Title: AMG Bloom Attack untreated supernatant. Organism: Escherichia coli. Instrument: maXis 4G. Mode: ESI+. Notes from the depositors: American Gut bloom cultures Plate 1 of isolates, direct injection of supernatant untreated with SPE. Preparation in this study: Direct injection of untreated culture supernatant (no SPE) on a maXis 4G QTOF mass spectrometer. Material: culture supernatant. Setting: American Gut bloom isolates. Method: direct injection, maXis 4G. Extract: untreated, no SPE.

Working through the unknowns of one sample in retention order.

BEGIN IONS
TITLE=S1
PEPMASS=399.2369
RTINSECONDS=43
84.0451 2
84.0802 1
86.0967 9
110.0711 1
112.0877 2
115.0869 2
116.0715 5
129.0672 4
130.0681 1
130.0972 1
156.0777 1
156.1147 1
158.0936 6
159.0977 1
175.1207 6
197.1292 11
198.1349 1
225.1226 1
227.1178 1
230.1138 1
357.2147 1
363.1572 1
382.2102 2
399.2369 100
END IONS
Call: [M+H]+ of C17H30N6O5; probably Pyroglutamylisoleucylarginine, CCC(C)C(NC(=O)C1CCC(=O)N1)C(=O)NC(CCCN=C(N)N)C(=O)O or a near isomer. Class: Polypeptides. Estimated probability 0.83.
Peaks: m/z 399.2369 C17H31N6O5+ precursor | m/z 382.2102 C17H28N5O5+ (loss of NH3) | m/z 357.2147 C16H29N4O5+ (loss of CH2N2) | m/z 230.1138 C9H16N3O4+ (loss of C8H15N3O) | m/z 227.1178 C14H15N2O+ (loss of C3H16N4O4) | m/z 197.1292 C10H17N2O2+ | m/z 158.0936 C6H12N3O2+ | m/z 156.0777 C6H10N3O2+ | m/z 130.0972 C5H12N3O+ | m/z 129.0672 C5H9N2O2+ | m/z 116.0715 C5H10NO2+ | m/z 115.0869 C5H11N2O+ | m/z 112.0877 C5H10N3+ | m/z 110.0711 C5H8N3+ | m/z 86.0967 C5H12N+ | m/z 84.0802 C5H10N+ | m/z 84.0451 C4H6NO+
Candidates for C17H30N6O5 [M+H]+, with the chance of each: CC(C)CC(NC(=O)C1CCC(=O)N1)C(=O)NC(CCCN=C(N)N)C(=O)O (0.13) | Pyroglutamylisoleucylarginine, CCC(C)C(NC(=O)C1CCC(=O)N1)C(=O)NC(CCCN=C(N)N)C(=O)O (0.08) | not listed (0.79)

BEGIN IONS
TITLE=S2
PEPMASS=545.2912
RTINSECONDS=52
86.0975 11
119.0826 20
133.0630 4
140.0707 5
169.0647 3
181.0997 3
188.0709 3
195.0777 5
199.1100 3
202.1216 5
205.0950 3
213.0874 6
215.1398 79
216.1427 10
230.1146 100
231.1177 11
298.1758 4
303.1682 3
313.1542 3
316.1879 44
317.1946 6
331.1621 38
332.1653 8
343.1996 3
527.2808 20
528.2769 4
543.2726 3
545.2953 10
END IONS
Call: Ion C23H41N6O9+, likely [M+H]+ of C23H40N6O9; structure open. Estimated probability 0.80.
Peaks: m/z 545.2953 C23H41N6O9+ precursor | m/z 527.2808 C23H39N6O8+ (loss of H2O) | m/z 331.1621 C13H23N4O6+ | m/z 316.1879 C14H26N3O5+ | m/z 298.1758 C14H24N3O4+ | m/z 230.1146 C9H16N3O4+ | m/z 215.1398 C10H19N2O3+ | m/z 195.0777 C9H11N2O3+ | m/z 140.0707 C7H10NO2+ | m/z 119.0826 C4H11N2O2+ | m/z 86.0975 C5H12N+
Candidates for C23H40N6O9 [M+H]+, with the chance of each: CC(C)C(NC(=O)C1CCCN1C(=O)C(NC(=O)C(CCC(N)=O)NC(=O)C(N)C(C)O)C(C)O)C(=O)O (in silico) (0.12) | not listed (0.88)

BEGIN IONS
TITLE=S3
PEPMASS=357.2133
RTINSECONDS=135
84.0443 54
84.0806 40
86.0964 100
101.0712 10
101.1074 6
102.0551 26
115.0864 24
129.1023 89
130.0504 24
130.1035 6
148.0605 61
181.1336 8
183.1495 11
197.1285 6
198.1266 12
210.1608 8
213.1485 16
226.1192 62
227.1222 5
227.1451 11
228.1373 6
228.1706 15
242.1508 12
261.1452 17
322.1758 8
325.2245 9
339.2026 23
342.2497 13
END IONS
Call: Ion C16H29N4O5+, likely [M+H]+ of C16H28N4O5; structure open. Estimated probability 0.87.
Peaks: m/z 339.2026 C16H27N4O4+ (loss of H2O) | m/z 322.1758 C16H24N3O4+ (loss of H2O + NH3) | m/z 261.1452 C11H21N2O5+ (loss of C5H8N2) | m/z 242.1508 C11H20N3O3+ (loss of C5H9NO2) | m/z 228.1706 C11H22N3O2+ (loss of C5H7NO3) | m/z 226.1192 C10H16N3O3+ (loss of C6H13NO2) | m/z 213.1485 C12H21O3+ (loss of C4H8N4O2) | m/z 210.1608 C11H20N3O+ (loss of C5H9NO4) | m/z 197.1285 C10H17N2O2+ (loss of C6H12N2O3) | m/z 183.1495 C10H19N2O+ (loss of C6H10N2O4) | m/z 181.1336 C10H17N2O+ (loss of C6H12N2O4) | m/z 148.0605 C5H10NO4+ | m/z 130.0504 C5H8NO3+ | m/z 129.1023 C6H13N2O+ | m/z 115.0864 C5H11N2O+ | m/z 102.0551 C4H8NO2+ | m/z 101.1074 C5H13N2+ | m/z 101.0712 C4H9N2O+ | m/z 86.0964 C5H12N+ | m/z 84.0806 C5H10N+ | m/z 84.0443 C4H6NO+

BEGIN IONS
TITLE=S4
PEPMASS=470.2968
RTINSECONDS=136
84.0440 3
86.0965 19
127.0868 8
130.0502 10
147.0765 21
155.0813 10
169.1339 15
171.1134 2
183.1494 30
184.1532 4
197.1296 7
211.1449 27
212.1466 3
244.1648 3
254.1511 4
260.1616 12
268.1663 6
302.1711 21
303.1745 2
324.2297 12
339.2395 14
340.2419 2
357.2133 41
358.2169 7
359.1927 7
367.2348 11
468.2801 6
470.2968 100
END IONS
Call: Ion C22H40N5O6+, likely [M+H]+ of C22H39N5O6; structure open. Class: Polypeptides. Estimated probability 0.80.
Peaks: m/z 470.2968 C22H40N5O6+ precursor | m/z 367.2348 C18H31N4O4+ (loss of C4H9NO2) | m/z 359.1927 C15H27N4O6+ (loss of C7H13N) | m/z 357.2133 C16H29N4O5+ (loss of C6H11NO) | m/z 339.2395 C17H31N4O3+ (loss of C5H9NO3) | m/z 324.2297 C17H30N3O3+ (loss of C5H10N2O3) | m/z 302.1711 C13H24N3O5+ (loss of C9H16N2O) | m/z 268.1663 C13H22N3O3+ | m/z 260.1616 C11H22N3O4+ | m/z 254.1511 C12H20N3O3+ | m/z 244.1648 C11H22N3O3+ | m/z 211.1449 C11H19N2O2+ | m/z 197.1296 C10H17N2O2+ | m/z 183.1494 C10H19N2O+ | m/z 171.1134 C8H15N2O2+ | m/z 169.1339 C9H17N2O+ | m/z 155.0813 C7H11N2O2+ | m/z 147.0765 C5H11N2O3+ | m/z 130.0502 C5H8NO3+ | m/z 127.0868 C6H11N2O+ | m/z 86.0965 C5H12N+ | m/z 84.0440 C4H6NO+

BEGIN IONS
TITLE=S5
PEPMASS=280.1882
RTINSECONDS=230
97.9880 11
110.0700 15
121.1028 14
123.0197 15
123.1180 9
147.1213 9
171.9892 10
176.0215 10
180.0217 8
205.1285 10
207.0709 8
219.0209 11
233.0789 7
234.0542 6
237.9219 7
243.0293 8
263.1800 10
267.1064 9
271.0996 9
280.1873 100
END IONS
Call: Best ion formula, uncertain: C14H27NNaO3+. Another ion of the same compound would help confirm this.

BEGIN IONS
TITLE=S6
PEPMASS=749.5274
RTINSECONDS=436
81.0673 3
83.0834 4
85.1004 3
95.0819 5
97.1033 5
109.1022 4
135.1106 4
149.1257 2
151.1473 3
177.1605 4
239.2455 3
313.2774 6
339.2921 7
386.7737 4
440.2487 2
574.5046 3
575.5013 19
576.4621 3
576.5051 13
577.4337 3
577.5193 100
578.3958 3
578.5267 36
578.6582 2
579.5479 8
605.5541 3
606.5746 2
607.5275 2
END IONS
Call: Ion C40H78O10P+, likely [M+H]+ of C40H77O10P; structure open. Class: Glycerophospholipids. Estimated probability 0.82.
Peaks: m/z 577.5193 C37H69O4+ (loss of C3H9O6P) | m/z 575.5013 C37H67O4+ (loss of C3H11O6P) | m/z 339.2921 C21H39O3+ | m/z 109.1022 C8H13+

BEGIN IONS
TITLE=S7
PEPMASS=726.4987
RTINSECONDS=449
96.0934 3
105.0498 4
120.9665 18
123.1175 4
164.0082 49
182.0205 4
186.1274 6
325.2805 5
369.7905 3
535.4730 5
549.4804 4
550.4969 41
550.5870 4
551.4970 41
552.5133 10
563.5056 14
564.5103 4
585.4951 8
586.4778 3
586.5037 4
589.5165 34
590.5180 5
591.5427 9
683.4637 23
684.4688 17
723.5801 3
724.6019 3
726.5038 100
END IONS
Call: Fragments with one fitting formula: 123.1175 C9H15+. No formula scored well. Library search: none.

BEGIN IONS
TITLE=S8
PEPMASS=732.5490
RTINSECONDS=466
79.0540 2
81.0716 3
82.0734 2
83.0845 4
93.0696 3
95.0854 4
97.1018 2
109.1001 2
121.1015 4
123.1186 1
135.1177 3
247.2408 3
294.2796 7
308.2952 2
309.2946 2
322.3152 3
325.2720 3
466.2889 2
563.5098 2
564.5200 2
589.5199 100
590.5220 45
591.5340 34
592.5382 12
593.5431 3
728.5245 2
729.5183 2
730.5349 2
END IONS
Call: Best ion formula, uncertain: C40H77NO8P+. What was isolated is the M+2 isotope of that ion. Estimated probability 0.58.

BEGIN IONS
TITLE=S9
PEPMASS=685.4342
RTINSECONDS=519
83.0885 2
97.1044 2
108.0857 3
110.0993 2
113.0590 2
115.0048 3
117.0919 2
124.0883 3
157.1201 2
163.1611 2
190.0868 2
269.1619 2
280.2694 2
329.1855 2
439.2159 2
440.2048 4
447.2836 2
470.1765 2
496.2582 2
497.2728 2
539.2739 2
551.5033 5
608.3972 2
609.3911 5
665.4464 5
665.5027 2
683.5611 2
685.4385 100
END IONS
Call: Fragments with one fitting formula: 117.0919 C6H13O2+. No formula scored well. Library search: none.

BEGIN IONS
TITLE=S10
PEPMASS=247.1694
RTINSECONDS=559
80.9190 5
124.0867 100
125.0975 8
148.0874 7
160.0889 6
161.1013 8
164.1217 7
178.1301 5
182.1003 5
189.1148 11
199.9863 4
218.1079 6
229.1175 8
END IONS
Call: Best ion formula, uncertain: C16H23O2+. Some main peaks are unassigned, so the spectrum may be mixed.

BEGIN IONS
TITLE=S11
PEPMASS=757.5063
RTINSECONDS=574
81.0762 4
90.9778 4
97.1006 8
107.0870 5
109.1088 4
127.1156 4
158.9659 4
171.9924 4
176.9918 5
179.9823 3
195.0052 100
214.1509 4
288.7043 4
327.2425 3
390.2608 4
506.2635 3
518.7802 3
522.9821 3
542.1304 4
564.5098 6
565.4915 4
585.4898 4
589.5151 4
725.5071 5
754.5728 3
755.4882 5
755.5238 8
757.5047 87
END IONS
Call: Best ion formula, uncertain: C39H75NaO10P+. This scan alone may not settle the call. Estimated probability 0.53.
Peaks: m/z 757.5047 C39H75NaO10P+ precursor | m/z 176.9918 C3H7NaO5P+ | m/z 107.0870 C8H11+ | m/z 97.1006 C7H13+

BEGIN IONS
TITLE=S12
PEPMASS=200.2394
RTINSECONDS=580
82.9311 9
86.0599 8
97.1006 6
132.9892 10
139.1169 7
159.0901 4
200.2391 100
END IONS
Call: The ion is C13H30N+. This scan alone may not settle the call.

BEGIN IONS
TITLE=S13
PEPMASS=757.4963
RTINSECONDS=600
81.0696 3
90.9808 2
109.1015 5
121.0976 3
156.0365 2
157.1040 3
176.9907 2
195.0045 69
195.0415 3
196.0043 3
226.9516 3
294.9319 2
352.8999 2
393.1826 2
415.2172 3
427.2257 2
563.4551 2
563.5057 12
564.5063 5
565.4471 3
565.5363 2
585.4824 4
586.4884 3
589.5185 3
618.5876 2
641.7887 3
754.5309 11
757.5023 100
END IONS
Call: Best ion formula, uncertain: C39H75NaO10P+.
Peaks: m/z 757.5023 C39H75NaO10P+ precursor | m/z 109.1015 C8H13+

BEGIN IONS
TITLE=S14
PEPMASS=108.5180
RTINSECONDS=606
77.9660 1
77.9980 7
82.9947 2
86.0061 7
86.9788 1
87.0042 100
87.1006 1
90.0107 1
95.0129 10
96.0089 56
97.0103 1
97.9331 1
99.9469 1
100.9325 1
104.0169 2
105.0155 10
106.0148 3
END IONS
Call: No formula scored well. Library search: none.

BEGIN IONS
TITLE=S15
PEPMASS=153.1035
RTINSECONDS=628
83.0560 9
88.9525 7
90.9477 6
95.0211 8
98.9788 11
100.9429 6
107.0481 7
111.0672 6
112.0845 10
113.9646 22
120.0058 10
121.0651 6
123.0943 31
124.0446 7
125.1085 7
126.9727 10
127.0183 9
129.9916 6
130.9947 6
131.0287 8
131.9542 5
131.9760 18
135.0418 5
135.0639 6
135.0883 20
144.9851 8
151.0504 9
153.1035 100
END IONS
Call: Best ion formula, uncertain: C8H13N2O+. This scan alone may not settle the call.

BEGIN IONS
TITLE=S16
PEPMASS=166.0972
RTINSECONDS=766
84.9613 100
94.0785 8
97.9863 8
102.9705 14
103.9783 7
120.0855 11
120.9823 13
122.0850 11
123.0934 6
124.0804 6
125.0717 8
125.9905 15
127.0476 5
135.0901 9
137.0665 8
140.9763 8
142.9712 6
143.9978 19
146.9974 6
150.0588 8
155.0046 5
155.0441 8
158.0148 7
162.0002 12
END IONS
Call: Best ion formula, uncertain: C8H12N3O+. This scan alone may not settle the call. Some main peaks are unassigned, so the spectrum may be mixed.

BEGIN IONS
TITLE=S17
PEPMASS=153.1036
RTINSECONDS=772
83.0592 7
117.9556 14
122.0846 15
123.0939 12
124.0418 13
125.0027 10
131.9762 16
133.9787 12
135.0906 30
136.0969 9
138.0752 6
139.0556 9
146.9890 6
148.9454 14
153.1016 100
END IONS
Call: Best ion formula, uncertain: C8H13N2O+. This scan alone may not settle the call.
